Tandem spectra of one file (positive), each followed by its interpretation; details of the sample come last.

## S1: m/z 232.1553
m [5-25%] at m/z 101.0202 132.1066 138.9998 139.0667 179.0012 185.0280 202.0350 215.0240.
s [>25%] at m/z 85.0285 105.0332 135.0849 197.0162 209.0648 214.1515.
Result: Fragments with one fitting formula: 85.0285 C4H5O2+. No confident formula. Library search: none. Eluted at 0.6 min.

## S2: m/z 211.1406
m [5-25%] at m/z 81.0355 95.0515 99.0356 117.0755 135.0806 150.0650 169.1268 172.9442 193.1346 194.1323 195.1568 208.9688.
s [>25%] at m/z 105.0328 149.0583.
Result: No confident formula. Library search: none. Eluted at 1.9 min.

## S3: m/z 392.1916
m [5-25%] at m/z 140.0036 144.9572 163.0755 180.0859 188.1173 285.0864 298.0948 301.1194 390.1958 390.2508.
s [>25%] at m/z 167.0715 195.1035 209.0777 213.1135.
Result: Tentative composition C17H30NO9+. Eluted at 2.0 min.

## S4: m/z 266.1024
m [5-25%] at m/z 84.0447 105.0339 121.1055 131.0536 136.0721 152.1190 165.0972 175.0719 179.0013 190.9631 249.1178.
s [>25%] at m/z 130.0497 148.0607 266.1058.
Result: [M+H]+ of C13H15NO5; a weak lead is N-Phenylacetylglutamic acid, O=C(O)CCC(NC(=O)Cc1ccccc1)C(=O)O or something close to it. Likely class: Carboxylic acids and derivatives. Eluted at 2.3 min.
Chance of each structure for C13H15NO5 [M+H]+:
0.42 N-Phenylacetylglutamic acid, O=C(O)CCC(NC(=O)Cc1ccccc1)C(=O)O
0.58 other
Assigned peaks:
m/z 84.0447 C4H6NO+
m/z 105.0339 C7H5O+
m/z 130.0497 C5H8NO3+
m/z 148.0607 C5H10NO4+

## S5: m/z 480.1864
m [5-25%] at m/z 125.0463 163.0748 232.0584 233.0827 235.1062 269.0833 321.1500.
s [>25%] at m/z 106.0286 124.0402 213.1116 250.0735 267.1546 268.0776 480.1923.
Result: Fragments with one fitting formula: 124.0402 C6H6NO2+. No confident formula. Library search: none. Eluted at 2.6 min.

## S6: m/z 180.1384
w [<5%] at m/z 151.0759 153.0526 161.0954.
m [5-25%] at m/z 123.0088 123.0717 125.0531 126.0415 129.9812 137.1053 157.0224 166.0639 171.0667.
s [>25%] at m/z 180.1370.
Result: Tentative composition C11H18NO+. A better scan would help confirm this. Eluted at 2.6 min.

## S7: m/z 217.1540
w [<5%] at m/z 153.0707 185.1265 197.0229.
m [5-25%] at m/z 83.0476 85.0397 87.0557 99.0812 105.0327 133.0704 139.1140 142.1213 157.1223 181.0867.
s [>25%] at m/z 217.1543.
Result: Tentative composition C10H21N2O3+. A better scan would help confirm this. Eluted at 2.8 min.

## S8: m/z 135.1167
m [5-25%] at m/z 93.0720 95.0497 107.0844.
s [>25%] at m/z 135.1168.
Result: Ion formula C10H15+; adduct and structure open. Eluted at 3.7 min.

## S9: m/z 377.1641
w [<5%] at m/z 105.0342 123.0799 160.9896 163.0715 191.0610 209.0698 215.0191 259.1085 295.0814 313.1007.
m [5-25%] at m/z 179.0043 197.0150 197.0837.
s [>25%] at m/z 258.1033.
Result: Formula candidates: C18H25N4O3S+ (86% of fragment height). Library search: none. Eluted at 4.0 min.

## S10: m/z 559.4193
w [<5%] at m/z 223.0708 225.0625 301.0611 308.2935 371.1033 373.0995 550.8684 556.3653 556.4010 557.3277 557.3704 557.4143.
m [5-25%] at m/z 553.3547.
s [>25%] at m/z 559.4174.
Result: No confident formula. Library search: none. Eluted at 7.6 min.

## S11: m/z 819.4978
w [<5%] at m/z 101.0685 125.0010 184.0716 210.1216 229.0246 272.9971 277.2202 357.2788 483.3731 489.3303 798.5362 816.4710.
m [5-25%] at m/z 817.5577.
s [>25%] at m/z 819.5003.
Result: No confident formula. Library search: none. Eluted at 7.7 min.

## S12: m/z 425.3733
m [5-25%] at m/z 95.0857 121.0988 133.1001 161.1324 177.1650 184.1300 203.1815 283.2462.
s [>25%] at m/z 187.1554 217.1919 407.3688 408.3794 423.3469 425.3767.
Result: Fragments with one fitting formula: 161.1324 C12H17+, 95.0857 C7H11+. No confident formula. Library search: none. Eluted at 7.8 min.

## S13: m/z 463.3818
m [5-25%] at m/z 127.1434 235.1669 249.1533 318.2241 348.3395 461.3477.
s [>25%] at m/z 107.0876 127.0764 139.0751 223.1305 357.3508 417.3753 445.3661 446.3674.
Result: Neutral losses: CH2O2 to 417.3753. No confident formula. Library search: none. Eluted at 8.5 min.

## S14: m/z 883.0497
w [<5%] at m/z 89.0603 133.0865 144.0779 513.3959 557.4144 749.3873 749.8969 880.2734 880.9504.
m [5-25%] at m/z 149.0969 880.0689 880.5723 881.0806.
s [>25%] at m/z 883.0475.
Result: Fragments with one fitting formula: 149.0969 C10H13O+, 133.0865 C6H13O3+, 89.0603 C4H9O2+. Commonly read as 89.0603 (polyethylene glycol unit), though other structures fit. No confident formula. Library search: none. Eluted at 8.9 min.

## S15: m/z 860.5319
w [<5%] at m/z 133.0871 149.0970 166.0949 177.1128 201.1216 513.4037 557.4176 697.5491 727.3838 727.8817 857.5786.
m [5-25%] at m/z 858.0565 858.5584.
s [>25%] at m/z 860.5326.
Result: Fragments with one fitting formula: 149.0970 C10H13O+. No confident formula. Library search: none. Eluted at 8.9 min.

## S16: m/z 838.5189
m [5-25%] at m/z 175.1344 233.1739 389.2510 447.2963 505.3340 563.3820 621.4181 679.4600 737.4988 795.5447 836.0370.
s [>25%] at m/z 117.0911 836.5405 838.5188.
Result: No confident formula. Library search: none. Eluted at 8.9 min.

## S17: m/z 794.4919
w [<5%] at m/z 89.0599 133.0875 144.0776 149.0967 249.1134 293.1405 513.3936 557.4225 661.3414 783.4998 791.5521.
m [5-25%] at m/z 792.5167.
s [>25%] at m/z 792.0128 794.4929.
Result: Fragments with one fitting formula: 149.0967 C10H13O+, 89.0599 C4H9O2+. No confident formula. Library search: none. Eluted at 8.9 min.

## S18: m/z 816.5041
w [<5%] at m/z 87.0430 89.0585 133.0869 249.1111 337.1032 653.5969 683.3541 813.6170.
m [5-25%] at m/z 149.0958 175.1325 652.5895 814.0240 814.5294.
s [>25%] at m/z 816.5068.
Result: No confident formula. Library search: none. Eluted at 9.0 min.

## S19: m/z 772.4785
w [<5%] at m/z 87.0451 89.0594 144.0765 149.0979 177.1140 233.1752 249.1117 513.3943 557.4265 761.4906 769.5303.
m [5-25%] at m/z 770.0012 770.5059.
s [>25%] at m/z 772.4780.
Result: Fragments with one fitting formula: 144.0765 C5H10N3O2+, 89.0594 C4H9O2+. Commonly read as 89.0594 (polyethylene glycol unit), though other structures fit. No confident formula. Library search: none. Eluted at 9.0 min.

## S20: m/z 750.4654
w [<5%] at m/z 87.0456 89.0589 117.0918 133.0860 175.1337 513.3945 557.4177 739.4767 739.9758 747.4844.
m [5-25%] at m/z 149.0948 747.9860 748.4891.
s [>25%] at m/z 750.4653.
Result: Fragments with one fitting formula: 117.0918 C6H13O2+, 89.0589 C4H9O2+. No confident formula. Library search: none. Eluted at 9.0 min.

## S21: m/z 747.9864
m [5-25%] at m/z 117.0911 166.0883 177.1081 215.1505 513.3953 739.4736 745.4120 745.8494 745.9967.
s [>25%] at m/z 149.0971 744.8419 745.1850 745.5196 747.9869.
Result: No confident formula. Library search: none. Eluted at 9.0 min.

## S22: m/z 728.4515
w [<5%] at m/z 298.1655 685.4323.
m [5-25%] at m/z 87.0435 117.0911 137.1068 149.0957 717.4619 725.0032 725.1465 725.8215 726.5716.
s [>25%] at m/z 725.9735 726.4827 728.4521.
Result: Fragments with one fitting formula: 137.1068 C8H13N2+, 87.0435 C4H7O2+. No confident formula. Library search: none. Eluted at 9.0 min.

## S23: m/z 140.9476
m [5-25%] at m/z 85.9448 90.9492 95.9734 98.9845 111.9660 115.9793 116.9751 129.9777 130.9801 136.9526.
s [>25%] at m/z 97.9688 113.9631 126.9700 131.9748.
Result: Likely inorganic or metal-containing ion. Eluted at 11.3 min.

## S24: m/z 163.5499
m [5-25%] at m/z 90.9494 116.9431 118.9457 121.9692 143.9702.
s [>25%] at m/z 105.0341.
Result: Likely inorganic or metal-containing ion. Eluted at 12.2 min.

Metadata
Sample origin: Homo sapiens
MS platform: maXis
Preparation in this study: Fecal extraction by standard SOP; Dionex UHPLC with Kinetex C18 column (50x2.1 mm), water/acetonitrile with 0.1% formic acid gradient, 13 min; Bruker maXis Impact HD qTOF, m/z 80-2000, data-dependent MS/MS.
Material: feces
Data set: Danone fermentation study
